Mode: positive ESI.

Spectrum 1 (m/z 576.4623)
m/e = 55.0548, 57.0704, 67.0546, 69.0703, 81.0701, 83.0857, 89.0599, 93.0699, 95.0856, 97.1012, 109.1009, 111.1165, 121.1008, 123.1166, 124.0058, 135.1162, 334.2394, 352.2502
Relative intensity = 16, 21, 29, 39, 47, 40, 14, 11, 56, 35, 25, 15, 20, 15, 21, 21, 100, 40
label = C4H7+, C4H9+, C5H7+, C5H9+, C6H9+, C6H11+, -, C7H9+, C7H11+, C7H13+, C8H13+, C8H15+, C9H13+, C9H15+, C2H6NO3S+, C10H15+, C17H36NO3S+, C17H38NO4S+
-> C32H66NO5S+; most likely C32H65NO5S as [M+H]+. No structure assigned. Class: Fatty Acyls. A better scan would help confirm this. Observed at 1340 s.

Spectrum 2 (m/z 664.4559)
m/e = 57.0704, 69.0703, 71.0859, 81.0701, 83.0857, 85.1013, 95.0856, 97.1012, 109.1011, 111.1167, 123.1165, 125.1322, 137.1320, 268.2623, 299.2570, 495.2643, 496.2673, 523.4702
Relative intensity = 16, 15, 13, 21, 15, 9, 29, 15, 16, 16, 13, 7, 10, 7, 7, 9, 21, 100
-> Small ions: 137.1320 C10H17+, 125.1322 C9H17+, 123.1165 C9H15+, 111.1167 C8H15+, 109.1011 C8H13+, 97.1012 C7H13+, 95.0856 C7H11+, 85.1013 C6H13+, 83.0857 C6H11+, 81.0701 C6H9+, 71.0859 C5H11+, 69.0703 C5H9+, 57.0704 C4H9+. Observed at 1326 s.

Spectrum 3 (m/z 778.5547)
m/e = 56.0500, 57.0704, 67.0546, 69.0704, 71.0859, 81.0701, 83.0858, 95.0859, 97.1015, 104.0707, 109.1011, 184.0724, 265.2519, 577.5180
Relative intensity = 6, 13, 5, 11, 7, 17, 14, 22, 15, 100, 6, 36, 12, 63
label = C3H6N+, C4H9+, C5H7+, C5H9+, C5H11+, C6H9+, C6H11+, C7H11+, C7H13+, C4H10NO2+, C8H13+, C5H15NO4P+, C18H33O+, C37H69O4+
-> Ion formula probably C41H81NO10P+. Observed at 1406 s.
Possible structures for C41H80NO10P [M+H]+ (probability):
  CCCCCCCCC=CCCCCCCCC(=O)OC(COC(=O)CCCCCCCCCCCCCCC)COP(=O)(O)OCC(N)(CO)CO: 0.18
  CCCCCCCCC=CCCCCCCCC(=O)OCC(COP(=O)(O)OCC(N)(CO)CO)OC(=O)CCCCCCCCCCCCCCC: 0.07
  none of these: 0.75

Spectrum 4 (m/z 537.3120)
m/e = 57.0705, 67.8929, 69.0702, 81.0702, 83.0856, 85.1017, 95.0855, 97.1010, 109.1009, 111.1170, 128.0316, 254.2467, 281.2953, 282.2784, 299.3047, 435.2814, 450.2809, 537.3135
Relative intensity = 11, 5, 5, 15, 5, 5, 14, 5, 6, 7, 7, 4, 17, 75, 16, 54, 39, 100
label = C4H9+, -, C5H9+, C6H9+, C6H11+, C6H13+, C7H11+, C7H13+, C8H13+, C8H15+, C3H7NNaO3+, C16H32NO+, C18H37N2+, C18H36NO+, C18H39N2O+, C22H40N2NaO5+ (C4H6O3 lost), C23H41NNaO6+ (C3H5NO2 lost), C26H46N2NaO8+ (precursor)
-> [M+Na]+ of C26H46N2O8; a weak lead is Serratamolide-A, CCCCCCCC1CC(=O)NC(CO)C(=O)OC(CCCCCCC)CC(=O)NC(CO)C(=O)O1 or something close to it. Observed at 1430 s.

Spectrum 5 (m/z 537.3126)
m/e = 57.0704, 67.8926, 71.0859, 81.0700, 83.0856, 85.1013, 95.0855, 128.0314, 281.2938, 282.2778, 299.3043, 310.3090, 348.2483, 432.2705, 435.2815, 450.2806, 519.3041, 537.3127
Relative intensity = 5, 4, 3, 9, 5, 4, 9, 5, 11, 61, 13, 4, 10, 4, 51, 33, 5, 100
label = C4H9+, -, C5H11+, C6H9+, C6H11+, C6H13+, C7H11+, C3H7NNaO3+, C18H37N2+, C18H36NO+, C18H39N2O+, C20H40NO+, -, C23H39NNaO5+ (C3H7NO3 lost), C22H40N2NaO5+ (C4H6O3 lost), C23H41NNaO6+ (C3H5NO2 lost), C26H44N2NaO7+ (H2O lost), C26H46N2NaO8+ (precursor)
-> [M+Na]+ of C26H46N2O8; a weak lead is Serratamolide-A, CCCCCCCC1CC(=O)NC(CO)C(=O)OC(CCCCCCC)CC(=O)NC(CO)C(=O)O1 or something close to it. Observed at 1465 s.

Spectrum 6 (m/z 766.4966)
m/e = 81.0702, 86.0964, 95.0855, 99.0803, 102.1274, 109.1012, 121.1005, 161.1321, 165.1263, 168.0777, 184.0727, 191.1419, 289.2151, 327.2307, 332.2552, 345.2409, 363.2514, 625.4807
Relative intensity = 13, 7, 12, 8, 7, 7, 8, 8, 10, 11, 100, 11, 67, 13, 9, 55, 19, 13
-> Losses from the precursor: C2H8NO4P to 625.4807. Small ions: 161.1321 C12H17+, 121.1005 C9H13+, 109.1012 C8H13+, 102.1274 C6H16N+, 99.0803 C6H11O+, 95.0855 C7H11+, 86.0964 C5H12N+, 81.0702 C6H9+. Observed at 1489 s.

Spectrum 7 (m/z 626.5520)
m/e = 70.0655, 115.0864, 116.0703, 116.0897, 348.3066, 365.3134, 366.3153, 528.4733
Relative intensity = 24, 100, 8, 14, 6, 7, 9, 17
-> [M+H]+ of C37H72N2O5; a weak lead is 5-amino-2-(9-tridecanoyloxynonadecanoylamino)pentanoic acid, CCCCCCCCCCCCC(=O)OC(CCCCCCCCCC)CCCCCCCC(=O)NC(CCCN)C(=O)O or something close to it. Class: Carboxylic acids and derivatives. What was isolated is the M+1 isotope of that ion. Observed at 1323 s.

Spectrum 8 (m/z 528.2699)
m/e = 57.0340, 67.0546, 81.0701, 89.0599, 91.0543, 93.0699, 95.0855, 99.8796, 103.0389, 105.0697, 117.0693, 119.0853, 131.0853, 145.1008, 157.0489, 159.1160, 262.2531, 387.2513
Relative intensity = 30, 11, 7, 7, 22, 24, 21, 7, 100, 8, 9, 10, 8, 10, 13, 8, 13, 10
label = C3H5O+, C5H7+, C6H9+, C4H9O2+, C7H7+, C7H9+, C7H11+, -, C4H7O3+, C8H9+, C9H9+, C9H11+, C10H11+, C11H13+, C7H9O4+, C12H15+, C18H32N+, C24H35O4+ (C2H8NO4P lost)
-> C26H43NO8P+; most likely C26H42NO8P as [M+H]+. No structure assigned. Class: Glycerophospholipids. Observed at 1460 s.

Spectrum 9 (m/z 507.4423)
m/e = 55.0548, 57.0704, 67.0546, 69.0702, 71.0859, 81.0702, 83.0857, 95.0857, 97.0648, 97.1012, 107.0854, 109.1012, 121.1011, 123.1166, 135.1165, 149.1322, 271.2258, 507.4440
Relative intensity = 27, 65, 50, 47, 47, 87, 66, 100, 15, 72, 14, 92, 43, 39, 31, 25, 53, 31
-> Small ions: 149.1322 C11H17+, 135.1165 C10H15+, 123.1166 C9H15+, 121.1011 C9H13+, 109.1012 C8H13+, 107.0854 C8H11+, 97.1012 C7H13+, 97.0648 C6H9O+, 95.0857 C7H11+, 83.0857 C6H11+, 81.0702 C6H9+, 71.0859 C5H11+, 69.0702 C5H9+, 67.0546 C5H7+, 57.0704 C4H9+, 55.0548 C4H7+. Observed at 1506 s.

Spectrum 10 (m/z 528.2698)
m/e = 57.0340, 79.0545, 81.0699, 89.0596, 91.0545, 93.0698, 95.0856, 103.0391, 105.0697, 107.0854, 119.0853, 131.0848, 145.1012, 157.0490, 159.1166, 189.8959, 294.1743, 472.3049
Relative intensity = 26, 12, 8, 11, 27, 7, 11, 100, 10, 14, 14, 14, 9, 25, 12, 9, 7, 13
label = C3H5O+, C6H7+, C6H9+, C4H9O2+, C7H7+, C7H9+, C7H11+, C4H7O3+, C8H9+, C8H11+, C9H11+, C10H11+, C11H13+, C7H9O4+, C12H15+, -, -, -
-> Ion formula probably C26H43NO8P+. Class: Glycerophospholipids. Observed at 1402 s.

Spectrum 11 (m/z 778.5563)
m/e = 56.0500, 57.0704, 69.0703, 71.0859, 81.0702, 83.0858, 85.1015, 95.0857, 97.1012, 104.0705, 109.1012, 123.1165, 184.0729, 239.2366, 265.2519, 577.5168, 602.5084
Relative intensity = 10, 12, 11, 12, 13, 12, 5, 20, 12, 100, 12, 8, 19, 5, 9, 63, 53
label = C3H6N+, C4H9+, C5H9+, C5H11+, C6H9+, C6H11+, C6H13+, C7H11+, C7H13+, C4H10NO2+, C8H13+, C9H15+, C5H15NO4P+, C16H31O+, C18H33O+, C37H69O4+, -
-> Ion formula probably C41H81NO10P+. Observed at 1460 s.
Possible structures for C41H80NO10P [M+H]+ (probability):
  CCCCCCCCC=CCCCCCCCC(=O)OC(COC(=O)CCCCCCCCCCCCCCC)COP(=O)(O)OCC(N)(CO)CO: 0.18
  CCCCCCCCC=CCCCCCCCC(=O)OCC(COP(=O)(O)OCC(N)(CO)CO)OC(=O)CCCCCCCCCCCCCCC: 0.07
  none of these: 0.75

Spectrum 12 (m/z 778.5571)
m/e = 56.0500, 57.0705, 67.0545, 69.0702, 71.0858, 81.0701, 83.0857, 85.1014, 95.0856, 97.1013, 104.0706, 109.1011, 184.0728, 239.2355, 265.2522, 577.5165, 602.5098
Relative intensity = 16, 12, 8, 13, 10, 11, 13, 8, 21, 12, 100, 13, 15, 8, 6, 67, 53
label = C3H6N+, C4H9+, C5H7+, C5H9+, C5H11+, C6H9+, C6H11+, C6H13+, C7H11+, C7H13+, C4H10NO2+, C8H13+, C5H15NO4P+, -, C18H33O+, C37H69O4+, -
-> Ion formula probably C41H81NO10P+. Observed at 1516 s.
Possible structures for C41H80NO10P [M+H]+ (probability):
  CCCCCCCCC=CCCCCCCCC(=O)OC(COC(=O)CCCCCCCCCCCCCCC)COP(=O)(O)OCC(N)(CO)CO: 0.18
  CCCCCCCCC=CCCCCCCCC(=O)OCC(COP(=O)(O)OCC(N)(CO)CO)OC(=O)CCCCCCCCCCCCCCC: 0.07
  none of these: 0.75

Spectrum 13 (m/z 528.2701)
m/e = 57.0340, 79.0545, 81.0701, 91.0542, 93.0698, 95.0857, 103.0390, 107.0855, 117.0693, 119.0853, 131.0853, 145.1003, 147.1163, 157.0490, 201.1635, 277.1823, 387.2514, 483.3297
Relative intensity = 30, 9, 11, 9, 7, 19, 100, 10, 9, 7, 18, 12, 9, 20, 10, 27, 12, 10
label = C3H5O+, C6H7+, C6H9+, C7H7+, C7H9+, C7H11+, C4H7O3+, C8H11+, C9H9+, C9H11+, C10H11+, C11H13+, C11H15+, C7H9O4+, C15H21+, C20H23N+•, C24H35O4+ (C2H8NO4P lost), -
-> C26H43NO8P+; most likely C26H42NO8P as [M+H]+. No structure assigned. Class: Glycerophospholipids. Observed at 1371 s.

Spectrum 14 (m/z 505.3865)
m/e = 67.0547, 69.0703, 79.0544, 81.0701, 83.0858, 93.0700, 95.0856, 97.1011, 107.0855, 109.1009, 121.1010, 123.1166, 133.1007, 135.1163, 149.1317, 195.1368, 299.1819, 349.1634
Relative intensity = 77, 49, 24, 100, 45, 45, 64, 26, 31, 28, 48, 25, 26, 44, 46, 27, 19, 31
label = C5H7+, C5H9+, C6H7+, C6H9+, C6H11+, C7H9+, C7H11+, C7H13+, C8H11+, C8H13+, C9H13+, C9H15+, C10H13+, C10H15+, C11H17+, C12H19O2+, -, -
-> Ion formula probably C31H53O5+. Observed at 1368 s.

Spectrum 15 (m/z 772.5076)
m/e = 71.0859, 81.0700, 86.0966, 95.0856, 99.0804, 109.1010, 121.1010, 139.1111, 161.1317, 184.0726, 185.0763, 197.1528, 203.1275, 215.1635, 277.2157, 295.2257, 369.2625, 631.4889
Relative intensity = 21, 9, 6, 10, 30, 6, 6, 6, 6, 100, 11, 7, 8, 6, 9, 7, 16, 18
label = C5H11+, C6H9+, C5H12N+, C7H11+, C6H11O+, C8H13+, C9H13+, C9H15O+, C12H17+, C5H15NO4P+, -, C12H21O2+, C10H19O4+, C12H23O3+, C18H29O2+, C18H31O3+, C21H37O5+, -
-> Ion formula probably C41H75NO10P+. Class: Glycerophospholipids. Observed at 1486 s.

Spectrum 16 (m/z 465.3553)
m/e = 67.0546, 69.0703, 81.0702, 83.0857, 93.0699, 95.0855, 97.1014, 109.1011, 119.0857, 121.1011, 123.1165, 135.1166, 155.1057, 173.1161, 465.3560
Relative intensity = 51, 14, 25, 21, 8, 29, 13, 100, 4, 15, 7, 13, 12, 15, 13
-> Formula candidates: C28H49O5+ (score 0.88, explains 85%). Top candidate: [M+H]+ of C28H48O5. Under C28H49O5+: peaks explained: 173.1161 C9H17O3+, 155.1057 C9H15O2+, 135.1166 C10H15+, 123.1165 C9H15+, 121.1011 C9H13+, 119.0857 C9H11+, 109.1011 C8H13+, 97.1014 C7H13+, 95.0855 C7H11+, 93.0699 C7H9+, 83.0857 C6H11+, 81.0702 C6H9+, 69.0703 C5H9+, 67.0546 C5H7+. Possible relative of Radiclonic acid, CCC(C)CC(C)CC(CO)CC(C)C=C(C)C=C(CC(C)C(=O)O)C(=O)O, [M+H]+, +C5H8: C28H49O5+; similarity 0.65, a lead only. Observed at 1446 s.

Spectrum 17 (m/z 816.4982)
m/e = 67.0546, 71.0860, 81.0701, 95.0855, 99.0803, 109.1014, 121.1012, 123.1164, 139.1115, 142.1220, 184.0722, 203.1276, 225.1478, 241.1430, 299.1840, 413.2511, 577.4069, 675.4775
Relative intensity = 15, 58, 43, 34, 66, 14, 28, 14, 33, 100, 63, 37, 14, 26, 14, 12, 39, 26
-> Small ions: 139.1115 C9H15O+, 123.1164 C9H15+, 121.1012 C9H13+, 109.1014 C8H13+, 99.0803 C6H11O+, 95.0855 C7H11+, 81.0701 C6H9+, 71.0860 C5H11+, 67.0546 C5H7+. Observed at 1495 s.

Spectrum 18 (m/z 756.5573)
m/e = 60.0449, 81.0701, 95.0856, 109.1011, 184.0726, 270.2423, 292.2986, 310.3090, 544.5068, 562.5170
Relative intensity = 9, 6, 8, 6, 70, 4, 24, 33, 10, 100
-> Small ions: 109.1011 C8H13+, 95.0856 C7H11+, 81.0701 C6H9+, 60.0449 C2H6NO+. Observed at 1484 s.

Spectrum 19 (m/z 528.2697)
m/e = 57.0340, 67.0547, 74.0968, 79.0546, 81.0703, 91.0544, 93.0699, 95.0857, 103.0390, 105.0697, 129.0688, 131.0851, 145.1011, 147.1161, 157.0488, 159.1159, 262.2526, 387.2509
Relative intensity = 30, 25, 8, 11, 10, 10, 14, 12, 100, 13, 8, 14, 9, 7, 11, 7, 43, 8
label = C3H5O+, C5H7+, C4H12N+, C6H7+, C6H9+, C7H7+, C7H9+, C7H11+, C4H7O3+, C8H9+, C10H9+, C10H11+, C11H13+, C11H15+, C7H9O4+, C12H15+, C18H32N+, -
-> C26H43NO8P+; most likely C26H42NO8P as [M+H]+. No structure assigned. Class: Glycerophospholipids. Observed at 1494 s.

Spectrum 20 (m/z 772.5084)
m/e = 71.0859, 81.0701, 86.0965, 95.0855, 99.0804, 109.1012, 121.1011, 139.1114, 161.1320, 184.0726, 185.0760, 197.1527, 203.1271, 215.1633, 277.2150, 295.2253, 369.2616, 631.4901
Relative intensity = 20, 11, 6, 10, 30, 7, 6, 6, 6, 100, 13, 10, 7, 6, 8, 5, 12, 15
label = C5H11+, C6H9+, C5H12N+, C7H11+, C6H11O+, C8H13+, C9H13+, C9H15O+, C12H17+, C5H15NO4P+, -, C12H21O2+, C10H19O4+, C12H23O3+, C18H29O2+, C18H31O3+, C21H37O5+, C39H67O6+ (C2H8NO4P lost)
-> Ion formula probably C41H75NO10P+. Observed at 1464 s.

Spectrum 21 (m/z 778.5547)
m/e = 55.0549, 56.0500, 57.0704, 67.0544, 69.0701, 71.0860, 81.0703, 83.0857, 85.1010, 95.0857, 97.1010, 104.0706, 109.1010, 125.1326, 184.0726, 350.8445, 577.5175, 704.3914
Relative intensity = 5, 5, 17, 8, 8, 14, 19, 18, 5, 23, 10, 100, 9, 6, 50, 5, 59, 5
label = C4H7+, C3H6N+, C4H9+, C5H7+, C5H9+, C5H11+, C6H9+, C6H11+, C6H13+, C7H11+, C7H13+, C4H10NO2+, C8H13+, C9H17+, C5H15NO4P+, -, C37H69O4+, -
-> Ion formula probably C41H81NO10P+. Observed at 1383 s.
Possible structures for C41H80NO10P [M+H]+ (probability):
  CCCCCCCCC=CCCCCCCCC(=O)OC(COC(=O)CCCCCCCCCCCCCCC)COP(=O)(O)OCC(N)(CO)CO: 0.18
  CCCCCCCCC=CCCCCCCCC(=O)OCC(COP(=O)(O)OCC(N)(CO)CO)OC(=O)CCCCCCCCCCCCCCC: 0.07
  none of these: 0.75

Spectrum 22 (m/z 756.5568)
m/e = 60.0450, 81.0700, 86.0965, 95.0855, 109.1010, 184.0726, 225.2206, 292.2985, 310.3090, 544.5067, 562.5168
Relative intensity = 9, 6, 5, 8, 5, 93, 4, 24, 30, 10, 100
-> Small ions: 109.1010 C8H13+, 95.0855 C7H11+, 81.0700 C6H9+, 60.0450 C2H6NO+. Observed at 1519 s.

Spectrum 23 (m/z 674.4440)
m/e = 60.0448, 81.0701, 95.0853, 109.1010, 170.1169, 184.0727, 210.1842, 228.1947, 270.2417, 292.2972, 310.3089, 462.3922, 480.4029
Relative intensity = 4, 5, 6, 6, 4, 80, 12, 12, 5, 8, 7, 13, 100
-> Small ions: 109.1010 C8H13+, 95.0853 C7H11+. Observed at 1505 s.

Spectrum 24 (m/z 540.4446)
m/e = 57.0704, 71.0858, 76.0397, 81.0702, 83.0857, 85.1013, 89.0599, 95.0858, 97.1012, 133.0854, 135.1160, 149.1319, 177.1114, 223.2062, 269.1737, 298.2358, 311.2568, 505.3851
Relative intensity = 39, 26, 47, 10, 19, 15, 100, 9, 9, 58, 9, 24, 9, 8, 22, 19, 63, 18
label = C4H9+, C5H11+, -, C6H9+, C6H11+, C6H13+, -, C7H11+, C7H13+, -, C10H15+, C11H17+, -, C15H27O+, C15H25O4+, -, -, -
-> Ion formula probably C28H62NO8+. Observed at 1530 s.

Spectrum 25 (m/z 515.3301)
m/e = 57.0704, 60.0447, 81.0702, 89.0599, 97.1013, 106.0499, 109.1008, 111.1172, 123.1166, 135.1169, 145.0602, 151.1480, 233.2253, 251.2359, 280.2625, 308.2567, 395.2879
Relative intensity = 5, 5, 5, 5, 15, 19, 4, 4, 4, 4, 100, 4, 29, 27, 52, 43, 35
label = C4H9+, C2H6NO+, C6H9+, C4H9O2+, C7H13+, C3H8NO3+, C8H13+, C8H15+, C9H15+, C10H15+, C5H9N2O3+, C11H19+, C17H29+, C17H31O+, C18H34NO+, -, -
-> C26H47N2O8+; most likely C26H46N2O8 as [M+H]+. No structure assigned. Observed at 1358 s.

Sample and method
Sample origin: Planococcus maritimus
MS platform: Q Exactive Plus
Preparation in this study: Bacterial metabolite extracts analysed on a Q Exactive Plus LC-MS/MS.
Material: bacterial metabolite extract
Setting: Wadden Sea isolate
Data set: microbeMASST submission MPI Bremen
Tags: Bacteria, Metabolite extract
MassIVE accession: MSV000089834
